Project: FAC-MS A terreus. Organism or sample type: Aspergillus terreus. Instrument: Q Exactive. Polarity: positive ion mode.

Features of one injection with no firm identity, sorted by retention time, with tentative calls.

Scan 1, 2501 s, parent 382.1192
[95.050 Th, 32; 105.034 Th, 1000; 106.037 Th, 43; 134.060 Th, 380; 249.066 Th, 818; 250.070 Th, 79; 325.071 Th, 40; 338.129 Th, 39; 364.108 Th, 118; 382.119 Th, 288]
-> No confident formula. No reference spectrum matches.

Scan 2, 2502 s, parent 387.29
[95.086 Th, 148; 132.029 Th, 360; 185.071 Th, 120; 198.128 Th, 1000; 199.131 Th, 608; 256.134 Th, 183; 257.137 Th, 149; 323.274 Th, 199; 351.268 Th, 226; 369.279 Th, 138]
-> Fragments with one fitting formula: 95.086 C7H11+. No confident formula. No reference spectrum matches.

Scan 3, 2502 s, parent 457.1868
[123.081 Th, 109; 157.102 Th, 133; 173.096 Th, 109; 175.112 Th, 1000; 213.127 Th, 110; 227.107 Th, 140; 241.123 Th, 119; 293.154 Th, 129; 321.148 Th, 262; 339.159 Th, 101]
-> Fragments with one fitting formula: 157.102 C12H13+, 123.081 C8H11O+. No confident formula. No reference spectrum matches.

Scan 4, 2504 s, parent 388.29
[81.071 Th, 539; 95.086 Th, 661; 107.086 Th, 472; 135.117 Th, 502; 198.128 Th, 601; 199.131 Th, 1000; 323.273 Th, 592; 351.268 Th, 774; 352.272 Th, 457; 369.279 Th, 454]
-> Fragments with one fitting formula: 135.117 C10H15+, 107.086 C8H11+, 95.086 C7H11+. No confident formula. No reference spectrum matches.

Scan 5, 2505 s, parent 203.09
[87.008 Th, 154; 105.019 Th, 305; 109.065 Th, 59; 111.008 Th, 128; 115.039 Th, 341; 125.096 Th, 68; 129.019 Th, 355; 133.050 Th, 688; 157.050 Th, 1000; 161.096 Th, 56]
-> Fragments with one fitting formula: 157.050 C7H9O4+, 133.050 C5H9O4+, 129.019 C5H5O4+, 125.096 C8H13O+, 115.039 C5H7O3+, 105.019 C3H5O4+. No confident formula. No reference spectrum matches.

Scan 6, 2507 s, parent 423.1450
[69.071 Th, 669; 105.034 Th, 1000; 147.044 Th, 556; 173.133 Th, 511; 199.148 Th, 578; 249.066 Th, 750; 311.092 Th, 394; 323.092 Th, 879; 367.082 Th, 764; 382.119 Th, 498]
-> Fragments with one fitting formula: 173.133 C13H17+. No confident formula. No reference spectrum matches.

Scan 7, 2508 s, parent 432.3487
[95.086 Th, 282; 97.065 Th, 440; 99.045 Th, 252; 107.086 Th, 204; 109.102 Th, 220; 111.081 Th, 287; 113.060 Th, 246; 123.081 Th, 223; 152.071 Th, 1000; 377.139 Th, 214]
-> Fragments with one fitting formula: 152.071 C8H10NO2+, 123.081 C8H11O+, 113.060 C6H9O2+, 111.081 C7H11O+, 109.102 C8H13+, 107.086 C8H11+, 99.045 C5H7O2+, 97.065 C6H9O+, 95.086 C7H11+. No confident formula. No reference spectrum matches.

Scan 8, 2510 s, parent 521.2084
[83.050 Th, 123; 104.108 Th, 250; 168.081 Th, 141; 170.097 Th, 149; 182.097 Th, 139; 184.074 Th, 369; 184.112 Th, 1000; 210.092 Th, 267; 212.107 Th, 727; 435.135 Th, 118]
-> Fragments with one fitting formula: 170.097 C12H12N+, 104.108 C5H14NO+. No confident formula. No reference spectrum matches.

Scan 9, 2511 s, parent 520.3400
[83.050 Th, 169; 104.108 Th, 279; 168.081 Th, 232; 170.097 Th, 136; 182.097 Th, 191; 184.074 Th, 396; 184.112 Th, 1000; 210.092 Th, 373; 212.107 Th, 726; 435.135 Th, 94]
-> Fragments with one fitting formula: 170.097 C12H12N+, 104.108 C5H14NO+. No confident formula. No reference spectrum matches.

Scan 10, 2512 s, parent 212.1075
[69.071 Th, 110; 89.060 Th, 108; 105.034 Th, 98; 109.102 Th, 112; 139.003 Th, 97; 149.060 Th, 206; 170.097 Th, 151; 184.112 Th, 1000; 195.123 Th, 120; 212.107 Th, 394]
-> Fragments with one fitting formula: 170.097 C12H12N+. No confident formula. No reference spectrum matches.

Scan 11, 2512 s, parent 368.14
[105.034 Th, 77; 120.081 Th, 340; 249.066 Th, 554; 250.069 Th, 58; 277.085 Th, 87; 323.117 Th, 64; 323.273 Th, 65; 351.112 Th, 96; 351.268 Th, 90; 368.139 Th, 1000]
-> Fragments with one fitting formula: 120.081 C8H10N+. No confident formula. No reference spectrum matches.

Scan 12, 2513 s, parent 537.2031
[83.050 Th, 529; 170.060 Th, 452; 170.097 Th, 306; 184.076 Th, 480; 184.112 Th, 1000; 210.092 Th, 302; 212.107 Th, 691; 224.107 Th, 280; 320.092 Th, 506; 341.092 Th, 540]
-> Fragments with one fitting formula: 170.097 C12H12N+. No confident formula. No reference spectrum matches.

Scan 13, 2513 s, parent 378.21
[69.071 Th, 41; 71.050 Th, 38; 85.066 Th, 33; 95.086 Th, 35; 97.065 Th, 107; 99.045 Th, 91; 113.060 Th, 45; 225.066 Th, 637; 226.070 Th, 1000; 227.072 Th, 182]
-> Fragments with one fitting formula: 99.045 C5H7O2+, 97.065 C6H9O+. No confident formula. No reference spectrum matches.

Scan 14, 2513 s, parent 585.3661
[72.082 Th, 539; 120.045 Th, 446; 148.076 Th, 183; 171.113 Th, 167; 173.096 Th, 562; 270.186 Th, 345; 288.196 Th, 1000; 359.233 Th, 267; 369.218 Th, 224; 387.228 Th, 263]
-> Fragments with one fitting formula: 171.113 C8H15N2O2+. No confident formula. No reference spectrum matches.

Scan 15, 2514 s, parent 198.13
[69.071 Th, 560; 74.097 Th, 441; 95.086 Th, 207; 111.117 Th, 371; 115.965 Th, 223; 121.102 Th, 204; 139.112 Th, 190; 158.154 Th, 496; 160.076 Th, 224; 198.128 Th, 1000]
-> Fragments with one fitting formula: 121.102 C9H13+, 111.117 C8H15+, 95.086 C7H11+. No confident formula. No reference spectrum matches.
